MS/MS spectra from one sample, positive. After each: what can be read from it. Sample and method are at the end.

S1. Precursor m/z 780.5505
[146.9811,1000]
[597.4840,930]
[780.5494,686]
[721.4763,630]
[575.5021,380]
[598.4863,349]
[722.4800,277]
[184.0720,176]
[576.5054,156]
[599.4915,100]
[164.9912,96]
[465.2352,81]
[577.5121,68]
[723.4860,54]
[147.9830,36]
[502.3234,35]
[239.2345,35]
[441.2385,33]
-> C42H80NNaO8P+; most likely C42H80NO8P as [M+Na]+. No structure assigned. Class: Glycerophospholipids. Observed at 10.3 min.
Annotated peaks: 164.9912 C2H7NaO5P+ | 465.2352 C23H39NaO6P+ | 721.4763 C39H71NaO8P+ loss of C3H9N | 780.5494 C42H80NNaO8P+ (precursor)

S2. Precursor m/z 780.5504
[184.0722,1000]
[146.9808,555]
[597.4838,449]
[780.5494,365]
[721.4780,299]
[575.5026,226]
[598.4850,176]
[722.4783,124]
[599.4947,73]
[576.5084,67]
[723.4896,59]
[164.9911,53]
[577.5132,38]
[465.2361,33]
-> Best ion formula, uncertain: C42H80NNaO8P+. Class: Glycerophospholipids. Observed at 9.7 min.
Annotated peaks: 721.4780 C39H71NaO8P+ loss of C3H9N | 723.4896 C39H73NaO8P+ loss of C3H7N | 780.5494 C42H80NNaO8P+ (precursor)

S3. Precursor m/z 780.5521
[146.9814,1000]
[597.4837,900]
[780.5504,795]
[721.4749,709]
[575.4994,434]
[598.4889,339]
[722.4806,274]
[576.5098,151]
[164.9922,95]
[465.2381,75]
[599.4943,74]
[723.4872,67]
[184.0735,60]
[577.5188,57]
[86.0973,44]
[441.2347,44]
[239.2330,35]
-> C42H80NNaO8P+; most likely C42H80NO8P as [M+Na]+. No structure assigned. Observed at 10.8 min.
Annotated peaks: 164.9922 C2H7NaO5P+ | 465.2381 C23H39NaO6P+ | 575.4994 C35H68NaO4+ | 721.4749 C39H71NaO8P+ loss of C3H9N | 780.5504 C42H80NNaO8P+ (precursor)

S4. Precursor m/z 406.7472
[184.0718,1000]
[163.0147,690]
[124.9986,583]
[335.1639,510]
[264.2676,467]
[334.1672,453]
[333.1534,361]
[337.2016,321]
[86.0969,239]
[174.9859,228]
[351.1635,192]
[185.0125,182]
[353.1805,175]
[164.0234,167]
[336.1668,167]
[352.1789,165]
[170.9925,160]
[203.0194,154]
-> Low-mass fragments fit 86.0969 C5H12N+. No formula scored well. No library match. Observed at 7.9 min.

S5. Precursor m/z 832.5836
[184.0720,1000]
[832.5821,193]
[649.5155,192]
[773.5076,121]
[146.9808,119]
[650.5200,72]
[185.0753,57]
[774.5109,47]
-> Best ion formula, uncertain: C46H84NNaO8P+. Class: Glycerophospholipids. Observed at 9.1 min.
Annotated peaks: 773.5076 C43H75NaO8P+ loss of C3H9N | 832.5821 C46H84NNaO8P+ (precursor)

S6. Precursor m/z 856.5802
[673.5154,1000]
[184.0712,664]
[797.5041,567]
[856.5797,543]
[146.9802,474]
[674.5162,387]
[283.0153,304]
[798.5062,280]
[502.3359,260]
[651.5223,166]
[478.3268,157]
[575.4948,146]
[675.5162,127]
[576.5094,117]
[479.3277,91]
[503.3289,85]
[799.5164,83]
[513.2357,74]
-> Likely the lipid PC 40:6 (C48H84NO8P, [M+Na]+). Observed at 7.2 min.
Annotated peaks: 503.3289 C30H48O4P+ | 513.2357 C27H39NaO6P+ | 797.5041 C45H75NaO8P+ loss of C3H9N | 856.5797 C48H84NNaO8P+ (precursor)

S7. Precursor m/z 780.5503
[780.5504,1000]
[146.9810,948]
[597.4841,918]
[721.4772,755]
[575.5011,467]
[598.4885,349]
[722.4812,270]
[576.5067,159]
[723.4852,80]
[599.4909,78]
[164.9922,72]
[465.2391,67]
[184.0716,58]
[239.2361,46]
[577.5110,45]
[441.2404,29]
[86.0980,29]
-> C42H80NNaO8P+; most likely C42H80NO8P as [M+Na]+. No structure assigned. Observed at 12.1 min.
Annotated peaks: 164.9922 C2H7NaO5P+ | 239.2361 C16H31O+ | 465.2391 C23H39NaO6P+ | 721.4772 C39H71NaO8P+ loss of C3H9N | 780.5504 C42H80NNaO8P+ (precursor)

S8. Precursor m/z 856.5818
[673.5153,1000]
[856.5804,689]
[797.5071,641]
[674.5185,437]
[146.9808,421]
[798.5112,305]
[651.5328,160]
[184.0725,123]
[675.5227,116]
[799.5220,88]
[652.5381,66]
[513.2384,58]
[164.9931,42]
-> Tentatively the lipid PC 40:6 (C48H84NO8P, [M+Na]+). Observed at 12.1 min.
Annotated peaks: 513.2384 C27H39NaO6P+ | 797.5071 C45H75NaO8P+ loss of C3H9N | 799.5220 C45H77NaO8P+ loss of C3H7N | 856.5804 C48H84NNaO8P+ (precursor)

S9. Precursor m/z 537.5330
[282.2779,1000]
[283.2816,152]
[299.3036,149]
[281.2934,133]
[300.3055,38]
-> Tentatively N-[2-(hexadecanoylamino)ethyl]hexadecanamide, CCCCCCCCCCCCCCCC(=O)NCCNC(=O)CCCCCCCCCCCCCCC or a related isomer (C34H68N2O2, [M+H]+). Observed at 11.2 min.
Annotated peaks: 281.2934 C18H37N2+ | 282.2779 C18H36NO+
Structure candidates for C34H68N2O2 [M+H]+, most likely first: N-[2-(hexadecanoylamino)ethyl]hexadecanamide, CCCCCCCCCCCCCCCC(=O)NCCNC(=O)CCCCCCCCCCCCCCC: 0.68 | not listed: 0.32

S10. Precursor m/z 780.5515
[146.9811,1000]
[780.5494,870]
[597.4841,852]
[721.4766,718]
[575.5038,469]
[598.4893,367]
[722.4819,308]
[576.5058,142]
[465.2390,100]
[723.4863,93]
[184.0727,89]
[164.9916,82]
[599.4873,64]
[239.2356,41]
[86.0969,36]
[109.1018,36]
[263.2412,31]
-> C42H80NNaO8P+; most likely C42H80NO8P as [M+Na]+. No structure assigned. Class: Glycerophospholipids. Observed at 12.0 min.
Annotated peaks: 164.9916 C2H7NaO5P+ | 239.2356 C16H31O+ | 465.2390 C23H39NaO6P+ | 575.5038 C37H67O4+ | 721.4766 C39H71NaO8P+ loss of C3H9N | 780.5494 C42H80NNaO8P+ (precursor)

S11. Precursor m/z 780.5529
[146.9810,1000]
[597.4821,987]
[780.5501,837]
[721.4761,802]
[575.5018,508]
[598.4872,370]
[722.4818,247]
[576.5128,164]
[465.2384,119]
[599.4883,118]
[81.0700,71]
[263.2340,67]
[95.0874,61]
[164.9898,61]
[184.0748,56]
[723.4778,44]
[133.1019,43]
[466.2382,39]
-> C42H80NNaO8P+; most likely C42H80NO8P as [M+Na]+. No structure assigned. Class: Glycerophospholipids. Observed at 11.8 min.
Annotated peaks: 81.0700 C6H9+ | 133.1019 C10H13+ | 263.2340 C16H32NaO+ | 465.2384 C23H39NaO6P+ | 721.4761 C39H71NaO8P+ loss of C3H9N | 780.5501 C42H80NNaO8P+ (precursor)

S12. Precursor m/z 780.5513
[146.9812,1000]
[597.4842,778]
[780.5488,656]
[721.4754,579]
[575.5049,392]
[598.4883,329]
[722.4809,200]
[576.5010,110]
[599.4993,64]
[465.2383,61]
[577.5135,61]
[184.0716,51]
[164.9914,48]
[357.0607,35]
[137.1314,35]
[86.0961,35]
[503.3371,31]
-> C42H80NNaO8P+; most likely C42H80NO8P as [M+Na]+. No structure assigned. Class: Glycerophospholipids. Observed at 11.8 min.
Annotated peaks: 164.9914 C2H7NaO5P+ | 465.2383 C23H39NaO6P+ | 577.5135 C35H70NaO4+ | 721.4754 C39H71NaO8P+ loss of C3H9N | 780.5488 C42H80NNaO8P+ (precursor)

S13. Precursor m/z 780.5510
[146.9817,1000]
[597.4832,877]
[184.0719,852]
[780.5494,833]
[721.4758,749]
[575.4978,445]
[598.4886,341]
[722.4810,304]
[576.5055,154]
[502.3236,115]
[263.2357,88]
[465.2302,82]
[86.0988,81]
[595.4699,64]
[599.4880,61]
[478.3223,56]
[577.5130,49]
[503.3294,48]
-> C42H80NNaO8P+; most likely C42H80NO8P as [M+Na]+. No structure assigned. Observed at 6.3 min.
Annotated peaks: 263.2357 C18H31O+ | 502.3236 C24H50NNaO6P+ | 575.4978 C35H68NaO4+ | 721.4758 C39H71NaO8P+ loss of C3H9N

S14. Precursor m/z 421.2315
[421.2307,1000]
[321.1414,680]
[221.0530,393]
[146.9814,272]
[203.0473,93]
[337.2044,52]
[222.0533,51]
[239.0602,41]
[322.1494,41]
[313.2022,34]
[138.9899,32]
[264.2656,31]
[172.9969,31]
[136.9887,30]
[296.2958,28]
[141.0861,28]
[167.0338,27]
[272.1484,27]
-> Ion formula C18H39NaO7P+; adduct and structure open. A better scan would help confirm this. Observed at 6.7 min.

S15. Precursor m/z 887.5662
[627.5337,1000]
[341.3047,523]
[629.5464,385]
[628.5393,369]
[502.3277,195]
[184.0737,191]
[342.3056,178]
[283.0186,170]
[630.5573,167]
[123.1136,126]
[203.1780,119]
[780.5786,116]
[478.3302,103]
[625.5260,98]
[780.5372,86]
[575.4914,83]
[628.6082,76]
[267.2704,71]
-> Tentatively the lipid PI 38:4 (C47H83O13P, [M+H]+). Observed at 6.7 min.
Annotated peaks: 341.3047 C21H41O3+ | 478.3302 C28H46O6+• | 627.5337 C41H71O4+ | 629.5464 C41H73O4+ | 630.5573 C41H74O4+•

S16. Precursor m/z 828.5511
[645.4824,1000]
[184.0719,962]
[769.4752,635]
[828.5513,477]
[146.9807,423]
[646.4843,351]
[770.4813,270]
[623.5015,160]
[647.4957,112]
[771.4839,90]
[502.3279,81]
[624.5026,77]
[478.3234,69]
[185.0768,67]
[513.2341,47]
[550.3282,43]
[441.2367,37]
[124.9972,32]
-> Best ion formula, uncertain: C46H80NNaO8P+. Class: Glycerophospholipids. Observed at 8.1 min.
Annotated peaks: 513.2341 C27H39NaO6P+ | 769.4752 C43H71NaO8P+ loss of C3H9N | 828.5513 C46H80NNaO8P+ (precursor)

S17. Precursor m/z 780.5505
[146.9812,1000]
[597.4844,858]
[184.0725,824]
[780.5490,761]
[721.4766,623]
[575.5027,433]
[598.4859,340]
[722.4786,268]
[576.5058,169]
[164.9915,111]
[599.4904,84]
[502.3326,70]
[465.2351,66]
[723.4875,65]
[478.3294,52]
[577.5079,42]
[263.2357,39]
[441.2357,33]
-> C42H80NNaO8P+; most likely C42H80NO8P as [M+Na]+. No structure assigned. Observed at 7.4 min.
Annotated peaks: 164.9915 C2H7NaO5P+ | 465.2351 C23H39NaO6P+ | 478.3294 C24H49NO6P+ | 721.4766 C39H71NaO8P+ loss of C3H9N | 780.5490 C42H80NNaO8P+ (precursor)

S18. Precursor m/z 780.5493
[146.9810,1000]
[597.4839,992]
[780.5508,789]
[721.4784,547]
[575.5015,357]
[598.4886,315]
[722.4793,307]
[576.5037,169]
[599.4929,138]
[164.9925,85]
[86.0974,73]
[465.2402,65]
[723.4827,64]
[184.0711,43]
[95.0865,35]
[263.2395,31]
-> C42H80NNaO8P+; most likely C42H80NO8P as [M+Na]+. No structure assigned. Observed at 11.3 min.
Annotated peaks: 164.9925 C2H7NaO5P+ | 721.4784 C39H71NaO8P+ loss of C3H9N | 780.5508 C42H80NNaO8P+ (precursor)

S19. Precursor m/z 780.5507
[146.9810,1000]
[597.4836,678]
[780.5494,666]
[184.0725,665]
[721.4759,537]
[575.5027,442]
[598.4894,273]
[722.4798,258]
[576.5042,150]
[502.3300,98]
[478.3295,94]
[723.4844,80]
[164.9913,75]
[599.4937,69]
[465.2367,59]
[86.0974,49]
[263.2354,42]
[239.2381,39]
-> C42H80NNaO8P+; most likely C42H80NO8P as [M+Na]+. No structure assigned. Class: Glycerophospholipids. Observed at 6.8 min.
Annotated peaks: 164.9913 C2H7NaO5P+ | 465.2367 C23H39NaO6P+ | 478.3295 C24H49NO6P+ | 502.3300 C26H49NO6P+ | 721.4759 C39H71NaO8P+ loss of C3H9N | 780.5494 C42H80NNaO8P+ (precursor)

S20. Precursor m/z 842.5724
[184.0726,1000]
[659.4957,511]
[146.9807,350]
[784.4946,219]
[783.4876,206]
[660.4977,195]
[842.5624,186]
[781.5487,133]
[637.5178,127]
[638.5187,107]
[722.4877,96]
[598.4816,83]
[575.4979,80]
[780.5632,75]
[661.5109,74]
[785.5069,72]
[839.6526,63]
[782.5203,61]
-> Best ion formula, uncertain: C47H82NNaO8P+. Class: Glycerophospholipids. Observed at 9.8 min.
Annotated peaks: 575.4979 C35H68NaO4+ | 780.5632 C46H80NNaO5P+ loss of CH2O3 | 781.5487 C46H79NaO6P+ loss of CH3NO2 | 785.5069 C44H75NaO8P+ loss of C3H7N | 842.5624 C47H82NNaO8P+ (precursor)

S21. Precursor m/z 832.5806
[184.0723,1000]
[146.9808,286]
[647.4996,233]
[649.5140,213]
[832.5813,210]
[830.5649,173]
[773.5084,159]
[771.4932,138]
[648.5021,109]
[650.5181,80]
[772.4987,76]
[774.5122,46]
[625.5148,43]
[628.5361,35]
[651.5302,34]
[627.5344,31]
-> C48H83NO8P+; most likely C48H82NO8P as [M+H]+. No structure assigned. Class: Glycerophospholipids. A better scan would help confirm this. Observed at 9.3 min.
Annotated peaks: 649.5140 C36H74O7P+ | 773.5084 C45H74O8P+ loss of C3H9N | 832.5813 C48H83NO8P+ (precursor)

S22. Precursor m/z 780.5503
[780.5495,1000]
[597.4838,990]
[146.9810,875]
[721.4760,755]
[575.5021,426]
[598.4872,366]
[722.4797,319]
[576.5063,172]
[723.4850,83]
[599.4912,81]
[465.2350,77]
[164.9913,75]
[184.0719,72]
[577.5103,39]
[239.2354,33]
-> C42H80NNaO8P+; most likely C42H80NO8P as [M+Na]+. No structure assigned. Observed at 12.1 min.
Annotated peaks: 164.9913 C2H7NaO5P+ | 465.2350 C23H39NaO6P+ | 721.4760 C39H71NaO8P+ loss of C3H9N | 780.5495 C42H80NNaO8P+ (precursor)

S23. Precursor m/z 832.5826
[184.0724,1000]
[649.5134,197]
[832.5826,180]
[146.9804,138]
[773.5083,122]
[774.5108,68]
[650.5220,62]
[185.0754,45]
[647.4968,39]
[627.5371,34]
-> Best ion formula, uncertain: C46H84NNaO8P+. Class: Glycerophospholipids. Observed at 9.1 min.
Annotated peaks: 650.5220 C37H74NNaO4P+ | 773.5083 C43H75NaO8P+ loss of C3H9N | 832.5826 C46H84NNaO8P+ (precursor)

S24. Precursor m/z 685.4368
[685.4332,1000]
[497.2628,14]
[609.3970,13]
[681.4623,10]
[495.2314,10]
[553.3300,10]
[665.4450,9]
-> Best ion formula, uncertain: C42H63NaO4P+. This ion alone may not settle the call. Observed at 10.7 min.

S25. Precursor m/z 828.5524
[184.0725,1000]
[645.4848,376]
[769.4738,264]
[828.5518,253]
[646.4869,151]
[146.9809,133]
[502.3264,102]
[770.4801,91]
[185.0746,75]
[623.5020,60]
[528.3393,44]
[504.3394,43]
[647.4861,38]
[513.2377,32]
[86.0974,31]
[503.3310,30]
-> Best ion formula, uncertain: C46H80NNaO8P+. Class: Glycerophospholipids. Observed at 8.1 min.
Annotated peaks: 504.3394 C24H52NNaO6P+ | 528.3393 C26H52NNaO6P+ | 769.4738 C43H71NaO8P+ loss of C3H9N | 828.5518 C46H80NNaO8P+ (precursor)

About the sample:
Instrument: impact
Study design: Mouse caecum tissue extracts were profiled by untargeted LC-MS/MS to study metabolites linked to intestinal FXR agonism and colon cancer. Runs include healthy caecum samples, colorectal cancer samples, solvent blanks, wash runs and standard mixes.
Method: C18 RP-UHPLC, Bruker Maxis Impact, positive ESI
Run type: blank
Project: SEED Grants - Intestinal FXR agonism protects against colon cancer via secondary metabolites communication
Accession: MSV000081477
